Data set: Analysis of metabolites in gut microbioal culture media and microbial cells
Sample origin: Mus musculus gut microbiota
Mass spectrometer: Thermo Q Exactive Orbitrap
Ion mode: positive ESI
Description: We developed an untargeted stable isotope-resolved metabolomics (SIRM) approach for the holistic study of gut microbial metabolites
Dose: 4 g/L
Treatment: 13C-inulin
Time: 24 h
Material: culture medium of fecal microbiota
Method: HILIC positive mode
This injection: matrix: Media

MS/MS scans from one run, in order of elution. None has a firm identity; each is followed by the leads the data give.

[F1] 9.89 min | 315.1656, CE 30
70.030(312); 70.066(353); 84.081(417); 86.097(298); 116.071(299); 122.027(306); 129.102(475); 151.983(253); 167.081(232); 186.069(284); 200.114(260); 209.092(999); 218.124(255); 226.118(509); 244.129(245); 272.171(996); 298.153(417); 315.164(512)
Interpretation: Fragments with one fitting formula: 129.102 C6H13N2O+, 116.071 C5H10NO2+, 86.097 C5H12N+, 84.081 C5H10N+, 70.066 C4H8N+. The spectrum may be mixed.

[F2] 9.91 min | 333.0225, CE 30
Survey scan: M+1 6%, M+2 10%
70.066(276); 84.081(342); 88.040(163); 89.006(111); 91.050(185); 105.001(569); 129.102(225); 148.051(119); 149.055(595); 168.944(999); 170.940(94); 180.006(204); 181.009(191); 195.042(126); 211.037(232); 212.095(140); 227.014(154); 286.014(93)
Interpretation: Fragments with one fitting formula: 129.102 C6H13N2O+, 88.040 C3H6NO2+, 84.081 C5H10N+, 70.066 C4H8N+.

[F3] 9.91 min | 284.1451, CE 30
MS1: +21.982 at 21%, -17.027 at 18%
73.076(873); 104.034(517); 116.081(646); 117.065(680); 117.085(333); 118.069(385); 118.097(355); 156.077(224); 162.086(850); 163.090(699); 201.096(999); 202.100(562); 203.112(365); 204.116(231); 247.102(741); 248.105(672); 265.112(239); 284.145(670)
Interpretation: Fragments with one fitting formula: 73.076 C3H9N2+.

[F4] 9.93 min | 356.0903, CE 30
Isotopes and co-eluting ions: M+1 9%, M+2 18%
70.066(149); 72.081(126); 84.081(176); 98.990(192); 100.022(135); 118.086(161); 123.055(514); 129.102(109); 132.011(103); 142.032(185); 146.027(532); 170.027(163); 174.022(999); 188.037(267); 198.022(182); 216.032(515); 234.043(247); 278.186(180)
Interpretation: Ranked ion formulas (unconfirmed): C14H18N3O6S+ 0.58; C15H19FN3O2S2+ 0.42. Top candidate: [M+H]+ of C14H17N3O6S. Assuming C14H18N3O6S+: fragment formulas: 234.043 C8H12NO5S+, 216.032 C8H10NO4S+, 198.022 C8H8NO3S+, 188.037 C7H10NO3S+, 174.022 C6H8NO3S+, 170.027 C7H8NO2S+, 146.027 C5H8NO2S+, 142.032 C6H8NOS+, 132.011 C4H6NO2S+, 129.102 C6H13N2O+, 123.055 C6H7N2O+, 118.086 C5H12NO2+, 100.022 C4H6NS+, 98.990 C4H3OS+, 84.081 C5H10N+, 72.081 C4H10N+, 70.066 C4H8N+.

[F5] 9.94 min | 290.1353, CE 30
70.066(343) C4H8N+; 72.082(145) C4H10N+; 84.081(339) C5H10N+; 88.040(83) C3H6NO2+; 102.046(101) C8H6+•; 103.077(150); 105.070(999) C8H9+; 130.086(195) C6H12NO2+; 132.011(99); 134.091(128); 152.991(95); 227.139(121); 236.104(132); 245.149(148); 254.115(283) C11H16N3O4+ (2 H2O lost); 272.125(334) C11H18N3O5+ (H2O lost); 288.166(133); 290.136(166) C11H20N3O6+ (precursor)
Interpretation: Ion formula probably C11H20N3O6+. This ion alone may not settle the call. Estimated probability 0.52.

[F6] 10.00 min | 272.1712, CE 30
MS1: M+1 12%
60.056(183); 70.066(555) C4H8N+; 72.081(107) C4H10N+; 74.024(282) C2H4NO2+; 84.081(126) C5H10N+; 110.071(229) C5H8N3+; 112.087(218) C5H10N3+; 116.071(210) C5H10NO2+; 122.027(999); 143.118(204) C7H15N2O+; 151.983(746); 157.108(134) C6H13N4O+; 175.119(341) C6H15N4O2+ (C5H7NO lost); 212.095(283); 213.123(263) C10H17N2O3+ (CH5N3 lost); 253.130(104); 255.145(193) C11H19N4O3+ (NH3 lost); 272.171(979) C11H22N5O3+ (precursor)
Interpretation: C11H22N5O3+; most likely C11H21N5O3 as [M+H]+. No structure assigned. Likely class: Carboxylic acids and derivatives. Estimated probability 0.99.

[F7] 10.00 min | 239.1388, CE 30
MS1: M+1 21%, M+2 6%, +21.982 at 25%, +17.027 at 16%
56.050(107) C3H6N+; 70.066(100) C4H8N+; 72.081(92) C4H10N+; 74.024(143) C2H4NO2+; 76.040(57) C2H6NO2+; 84.081(155) C5H10N+; 116.071(60) C5H10NO2+; 120.011(410); 122.027(239); 151.983(631); 176.107(83) C11H14NO+ (CH5NO2 lost); 176.967(98); 193.133(999) C11H17N2O+ (CH2O2 lost); 194.137(175); 194.978(53); 212.128(169) C11H18NO3+ (HCN lost); 221.128(172) C12H17N2O2+ (H2O lost); 239.139(749) C12H19N2O3+ (precursor)
Interpretation: Ion formula C12H19N2O3+; adduct and structure open. This scan alone may not settle the call. Estimated probability 0.96.

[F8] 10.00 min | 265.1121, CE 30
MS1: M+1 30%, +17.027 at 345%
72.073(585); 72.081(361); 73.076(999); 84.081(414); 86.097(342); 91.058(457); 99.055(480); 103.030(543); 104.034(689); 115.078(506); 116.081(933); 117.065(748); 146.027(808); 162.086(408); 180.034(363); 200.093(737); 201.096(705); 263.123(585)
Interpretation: Neutral losses: CH2O2 + H2O to 201.096. Fragments with one fitting formula: 99.055 C4H7N2O+, 86.097 C5H12N+, 84.081 C5H10N+, 73.076 C3H9N2+, 72.081 C4H10N+.
